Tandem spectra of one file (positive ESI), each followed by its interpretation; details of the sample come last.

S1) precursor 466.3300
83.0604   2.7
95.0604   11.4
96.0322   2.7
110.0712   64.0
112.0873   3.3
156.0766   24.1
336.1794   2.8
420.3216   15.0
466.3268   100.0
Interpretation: By mass alone: 156.0766 C6H10N3O2+, 112.0873 C5H10N3+, 110.0712 C5H8N3+, 95.0604 C5H7N2+. No formula scored well. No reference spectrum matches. Retention time: 4.5 min.

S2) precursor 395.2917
50.9282   4.6
67.0546   7.6 (C5H7+)
69.0705   6.3 (C5H9+)
70.0653   100.0 (C4H8N+)
76.9305   5.5
87.0916   42.8 (C4H11N2+)
95.0854   7.9 (C7H11+)
107.0854   7.2 (C8H11+)
109.1017   7.8 (C8H13+)
147.0801   9.8 (C10H11O+)
227.1775   8.9
330.2429   22.4 (C21H32NO2+)
359.2671   46.7
377.1930   6.9
377.2780   51.0
395.2917   24.0 (C22H39N2O4+ (precursor))
Interpretation: Ion C22H39N2O4+, likely [M+H]+ of C22H38N2O4; structure open. (p = 0.81). Retention time: 4.5 min.

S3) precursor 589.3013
299.1399   14.6
301.1543   12.7 (C17H21N2O3+)
333.1838   24.5 (C23H25O2+)
346.1915   52.1 (C22H24N3O+)
347.1964   5.1
348.2061   50.4 (C22H26N3O+)
392.1969   18.6 (C23H26N3O3+)
405.2025   6.5 (C21H29N2O6+)
406.2123   32.3 (C24H28N3O3+)
421.2351   11.5 (C25H31N3O3+•)
447.2166   5.4 (C28H31O5+)
464.2167   100.0 (C26H30N3O5+)
465.2239   65.7
466.2307   11.8
513.4850   4.1
589.2995   26.9 (C33H41N4O6+ (precursor))
Interpretation: Ion C33H41N4O6+, likely [M+H]+ of C33H40N4O6; structure open. Likely class: Tetrapyrroles and derivatives. (p = 0.84). Retention time: 4.3 min.
Possible structures for C33H40N4O6 [M+H]+ (probability): CC=C1C(=CC2=NC(=Cc3[nH]c(CC4NC(=O)C(CC)=C4C)c(C)c3CCC(=O)O)C(CCC(=O)O)=C2C)NC(=O)C1C (in silico): 10%; not listed: 90%

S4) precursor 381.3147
81.0701   14.6 (C6H9+)
93.0698   7.1 (C7H9+)
95.0856   12.1 (C7H11+)
105.0698   13.7 (C8H9+)
107.0854   14.4 (C8H11+)
109.1012   16.4 (C8H13+)
121.1014   5.9 (C9H13+)
127.1114   12.3 (C8H15O+)
133.1010   6.5 (C10H13+)
145.1009   16.2 (C11H13+)
157.1008   5.4 (C12H13+)
159.1171   18.7 (C12H15+)
161.1327   7.7 (C12H17+)
213.1641   6.7 (C16H21+)
253.1957   7.5 (C19H25+)
255.2101   5.8 (C19H27+)
363.3047   15.5 (C27H39+)
381.3142   100.0 (C27H41O+ (precursor))
Interpretation: Ion C27H41O+, likely [M+H-2H2O]+ of C27H44O3; structure open. Likely class: Steroids and steroid derivatives. (p = 0.70). Retention time: 4.4 min.
Possible structures (probability): Secalciferol, C=C1CCC(O)CC1=CC=C1CCCC2(C)C1CCC2C(C)CCC(O)C(C)(C)O as [M+H-2H2O]+: 24%; 3-hydroxy-5-cholestenoic acid, CC(CCCC(C)C1CCC2C3CC=C4CC(O)CCC4(C)C3CCC12C)C(=O)O as [M+H-2H2O]+: 5%; C=C(C)C=CCC(C)C1CCC2C3CC=C4CC(O)CCC4(C)C3=CCC12C as [M+H]+: 4%; CC(CCC(O)C(C)(C)O)C1CCC2C3=CC=C4CC(O)CCC4(C)C3CCC21C as [M+H-2H2O]+: 4%; not listed: 63%

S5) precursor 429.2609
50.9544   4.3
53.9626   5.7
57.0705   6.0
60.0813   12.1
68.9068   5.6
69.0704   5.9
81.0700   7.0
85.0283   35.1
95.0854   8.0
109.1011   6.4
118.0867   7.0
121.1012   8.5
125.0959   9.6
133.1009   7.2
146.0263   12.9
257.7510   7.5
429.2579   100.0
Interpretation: By mass alone: 133.1009 C10H13+, 125.0959 C8H13O+, 121.1012 C9H13+, 118.0867 C5H12NO2+, 109.1011 C8H13+, 95.0854 C7H11+, 85.0283 C4H5O2+, 81.0700 C6H9+, 60.0813 C3H10N+. No formula scored well. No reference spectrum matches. Retention time: 4.2 min.

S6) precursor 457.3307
81.0698   26.9 (C6H9+)
93.0700   22.1 (C7H9+)
95.0854   65.3 (C7H11+)
107.0853   41.0 (C8H11+)
109.1011   34.6 (C8H13+)
121.1010   29.7 (C9H13+)
133.1010   22.2 (C10H13+)
135.1165   31.6 (C10H15+)
144.1017   100.0
149.1325   26.0 (C11H17+)
161.1327   23.9 (C12H17+)
163.1479   34.0 (C12H19+)
177.1636   25.1 (C13H21+)
187.1483   42.4 (C14H19+)
189.1636   35.4 (C14H21+)
201.1631   22.1 (C15H21+)
203.1782   47.0
228.0479   25.2
Interpretation: Composition C29H45O4+; not identified further. This scan alone may not settle the call. (p = 0.95). Retention time: 4.2 min.
Possible structures for C29H44O4 [M+H]+ (probability): 30-Norhederagenin, C=C1CCC2(C(=O)O)CCC3(C)C(=CCC4C5(C)CCC(O)C(C)(CO)C5CCC43C)C2C1: 21%; CC1=C2C3=CCC4C5(C)CC(O)C(O)C(C)C5CCC4(C)C3(C)CCC2(C(=O)O)CCC1C: 8%; C=C1CCC2(C(=O)O)CCC3(C)C(=CCC4C5(C)CC(O)C(O)C(C)(C)C5CCC43C)C2C1: 4%; CC1C(=O)CCC2(C)C1CCC1(C)C2CC=C2C3C(O)C(C)(C)CCC3(C(=O)O)CCC21C: 4%; CC(C)=CCCC1=C2C(CC3(C)C2CC(O)C2C4(C)CCC(O)C(C)C4CCC23C)OC1=O: 3%; not listed: 60%

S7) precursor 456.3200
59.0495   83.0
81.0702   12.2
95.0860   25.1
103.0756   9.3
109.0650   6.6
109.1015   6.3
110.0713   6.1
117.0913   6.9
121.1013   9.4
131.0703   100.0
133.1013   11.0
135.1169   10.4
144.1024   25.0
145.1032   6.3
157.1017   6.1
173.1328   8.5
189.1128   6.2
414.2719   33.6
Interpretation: By mass alone: 173.1328 C13H17+, 135.1169 C10H15+, 133.1013 C10H13+, 131.0703 C6H11O3+, 121.1013 C9H13+, 117.0913 C6H13O2+, 110.0713 C5H8N3+, 109.1015 C8H13+, 109.0650 C7H9O+, 103.0756 C5H11O2+, 95.0860 C7H11+, 81.0702 C6H9+, 59.0495 C3H7O+. No formula scored well. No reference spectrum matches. Retention time: 4.3 min.

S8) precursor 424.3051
119.0855   4.1 (C9H11+)
335.2364   10.4 (C24H31O+)
353.2476   29.1 (C24H33O2+)
371.2578   100.0 (C24H35O3+)
372.2603   9.4
Interpretation: [M+NH4]+ of C24H38O5; probably 3-Dehydrocholic acid, CC(CCC(=O)O)C1CCC2C3C(O)CC4CC(=O)CCC4(C)C3CC(O)C12C or a near isomer. Likely class: Steroids and steroid derivatives. (p = 0.85). Retention time: 4.2 min.
Possible structures for C24H38O5 [M+NH4]+ (probability): 3-Dehydrocholic acid, CC(CCC(=O)O)C1CCC2C3C(O)CC4CC(=O)CCC4(C)C3CC(O)C12C: 38%; not listed: 62%

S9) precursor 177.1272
67.0547   8.6 (C5H7+)
79.0543   12.8 (C6H7+)
81.0701   29.8 (C6H9+)
89.0387   8.0 (C7H5+)
91.0542   20.4 (C7H7+)
93.0699   29.7 (C7H9+)
95.0853   11.7 (C7H11+)
106.0416   7.1
107.0853   31.3 (C8H11+)
117.0334   30.8
119.0489   21.7 (C8H7O+)
121.1014   40.7 (C9H13+)
133.1012   11.7 (C10H13+)
135.1169   10.4 (C10H15+)
145.0282   75.8
149.0596   22.6
159.1168   31.4 (C12H15+)
177.1272   100.0 (C12H17O+ (precursor))
Interpretation: Composition C12H17O+; not identified further. This scan alone may not settle the call. (p = 0.98). Retention time: 4.4 min.

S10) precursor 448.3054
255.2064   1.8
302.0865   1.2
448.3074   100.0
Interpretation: Composition C26H42NO5+; not identified further. This scan alone may not settle the call. Retention time: 4.4 min.

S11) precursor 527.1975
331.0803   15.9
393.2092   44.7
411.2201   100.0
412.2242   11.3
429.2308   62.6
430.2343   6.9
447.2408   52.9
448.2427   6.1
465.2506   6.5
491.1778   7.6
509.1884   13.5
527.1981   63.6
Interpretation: Neutral losses: H2O to 509.1884, SO3 to 447.2408. No formula scored well. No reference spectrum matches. Retention time: 4.3 min.

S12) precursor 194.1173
58.0656   22.1 (C3H8N+)
133.0648   3.2 (C9H9O+)
135.0439   67.5 (C8H7O2+)
194.1173   100.0 (C11H16NO2+ (precursor))
Interpretation: [M]+ of C11H16NO2; a weak lead is (4-carboxyphenyl)methyl-trimethylazanium, C[N+](C)(C)Cc1ccc(C(=O)O)cc1 or something close to it. (p = 0.52). Retention time: 4.4 min.
Possible structures for C11H16NO2 [M]+ (probability): (4-carboxyphenyl)methyl-trimethylazanium, C[N+](C)(C)Cc1ccc(C(=O)O)cc1: 49%; (3-carboxyphenyl)methyl-trimethylazanium, C[N+](C)(C)Cc1cccc(C(=O)O)c1: 6%; not listed: 45%

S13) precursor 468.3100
62.8979   5.9
95.0604   7.1
109.1012   6.8 (C8H13+)
110.0712   59.7
113.9288   6.7
158.1179   84.5 (C8H16NO2+)
287.3300   6.8
308.1578   7.5
422.2983   10.8
468.3078   100.0 (C29H42NO4+ (precursor))
Interpretation: Ion formula probably C29H42NO4+. This scan alone may not settle the call. (p = 0.80). Retention time: 4.1 min.

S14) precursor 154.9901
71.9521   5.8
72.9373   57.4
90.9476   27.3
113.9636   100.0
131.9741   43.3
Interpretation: Likely inorganic or metal-containing ion. (p = 0.80). Retention time: 4.2 min.

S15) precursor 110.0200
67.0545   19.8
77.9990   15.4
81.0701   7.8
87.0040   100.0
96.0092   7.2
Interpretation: No formula scored well. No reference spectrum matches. Retention time: 4.6 min.

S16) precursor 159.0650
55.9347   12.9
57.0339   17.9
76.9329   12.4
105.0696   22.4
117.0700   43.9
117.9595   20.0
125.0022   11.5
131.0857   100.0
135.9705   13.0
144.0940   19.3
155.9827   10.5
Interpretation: Ion formula probably C7H11O4+. This scan alone may not settle the call. Retention time: 4.5 min.

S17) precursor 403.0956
85.0286   19.0 (C4H5O2+)
104.0703   11.3 (C4H10NO2+)
109.1014   4.6 (C8H13+)
125.0964   4.5 (C8H13O+)
228.0475   100.0 (C13H10NOS+)
229.0507   10.8
256.0424   5.4 (C14H10NO2S+)
274.0529   18.3 (C14H12NO3S+)
367.2242   4.2
403.0965   5.3 (C19H19N2O6S+ (precursor))
Interpretation: Ion formula probably C19H19N2O6S+. This scan alone may not settle the call. (p = 0.71). Retention time: 4.2 min.

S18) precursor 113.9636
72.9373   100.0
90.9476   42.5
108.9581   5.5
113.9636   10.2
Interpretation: Probably not a sample metabolite as such: iron adduct ion, FeC2H4NO+. (p = 0.97). Retention time: 4.1 min.

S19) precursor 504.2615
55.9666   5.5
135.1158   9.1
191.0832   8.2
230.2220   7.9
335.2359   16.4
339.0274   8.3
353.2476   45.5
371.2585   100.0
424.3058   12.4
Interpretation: Composition C24H42NO8S+; not identified further. This scan alone may not settle the call. Retention time: 4.2 min.

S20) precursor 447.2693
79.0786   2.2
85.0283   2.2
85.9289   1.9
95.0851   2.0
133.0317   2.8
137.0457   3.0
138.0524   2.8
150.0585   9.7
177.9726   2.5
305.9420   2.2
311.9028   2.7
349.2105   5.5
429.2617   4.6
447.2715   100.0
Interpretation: Ion formula probably C24H40NaO6+. This scan alone may not settle the call. Retention time: 4.2 min.

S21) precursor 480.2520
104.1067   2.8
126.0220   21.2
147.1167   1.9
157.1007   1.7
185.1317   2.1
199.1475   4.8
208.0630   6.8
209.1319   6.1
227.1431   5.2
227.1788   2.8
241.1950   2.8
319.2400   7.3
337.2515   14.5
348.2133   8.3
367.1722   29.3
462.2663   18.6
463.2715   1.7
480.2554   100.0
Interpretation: By mass alone: 157.1007 C12H13+, 147.1167 C11H15+, 104.1067 C5H14NO+. No formula scored well. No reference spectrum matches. Retention time: 4.2 min.

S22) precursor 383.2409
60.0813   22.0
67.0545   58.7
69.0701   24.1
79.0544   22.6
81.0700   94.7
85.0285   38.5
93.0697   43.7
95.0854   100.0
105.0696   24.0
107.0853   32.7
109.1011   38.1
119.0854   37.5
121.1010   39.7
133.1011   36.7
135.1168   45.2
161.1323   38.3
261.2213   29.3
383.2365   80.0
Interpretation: By mass alone: 161.1323 C12H17+, 135.1168 C10H15+, 133.1011 C10H13+, 121.1010 C9H13+, 119.0854 C9H11+, 109.1011 C8H13+, 107.0853 C8H11+, 105.0696 C8H9+, 95.0854 C7H11+, 93.0697 C7H9+, 85.0285 C4H5O2+, 81.0700 C6H9+, 79.0544 C6H7+, 69.0701 C5H9+, 67.0545 C5H7+. No formula scored well. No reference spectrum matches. Retention time: 4.5 min.

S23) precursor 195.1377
58.0655   15.6
67.0545   19.4 (C5H7+)
71.9521   31.2
72.9373   20.3
79.0543   12.9 (C6H7+)
81.0700   41.3 (C6H9+)
91.0542   12.7 (C7H7+)
93.0698   31.5 (C7H9+)
95.0853   23.4 (C7H11+)
107.0854   25.3 (C8H11+)
113.9635   100.0
131.9737   28.1
133.1009   17.7 (C10H13+)
135.0437   35.9
135.1168   38.6 (C10H15+)
149.1325   12.9 (C11H17+)
177.1277   15.3 (C12H17O+)
195.1376   24.3 (C12H19O2+ (precursor))
Interpretation: Ion C12H19O2+, likely [M+H]+ of C12H18O2; structure open. Likely class: Lactones. (p = 0.94). Retention time: 4.4 min.

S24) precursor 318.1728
51.0101   4.2
58.9977   4.5
74.0063   6.0 (C2H4NS+)
79.0415   4.2
84.9023   4.7
85.0709   4.1
186.1298   5.5
212.1468   40.2 (C12H22NS+)
258.1511   100.0 (C13H24NO2S+)
259.1576   6.1
272.1674   12.2 (C14H26NO2S+)
274.8014   6.0
318.1744   34.3 (C15H28NO4S+ (precursor))
Interpretation: Ion C15H28NO4S+, likely [M+H]+ of C15H27NO4S; structure open. Likely class: Carboxylic acids and derivatives. (p = 0.80). Retention time: 4.5 min.

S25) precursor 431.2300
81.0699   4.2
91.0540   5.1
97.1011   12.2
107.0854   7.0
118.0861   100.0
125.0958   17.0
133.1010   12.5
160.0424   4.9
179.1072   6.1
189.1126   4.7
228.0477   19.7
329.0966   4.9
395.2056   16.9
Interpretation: By mass alone: 133.1010 C10H13+, 125.0958 C8H13O+, 118.0861 C5H12NO2+, 107.0854 C8H11+, 97.1011 C7H13+, 91.0540 C7H7+. No formula scored well. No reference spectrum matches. Retention time: 4.1 min.

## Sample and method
Source: Mus musculus
Mass spectrometer: Q Exactive
Sample: method: C18 reverse phase, positive mode, Q Exactive; time: pre sleep deprivation; treatment: MV; material: stool; sleep: ad libitum; extract: methanol-water (1:1); latitude and longitude as deposited: 42.06 N, 87.67 W; strain: C57BL/6N
Project: ONR Primary - Stool
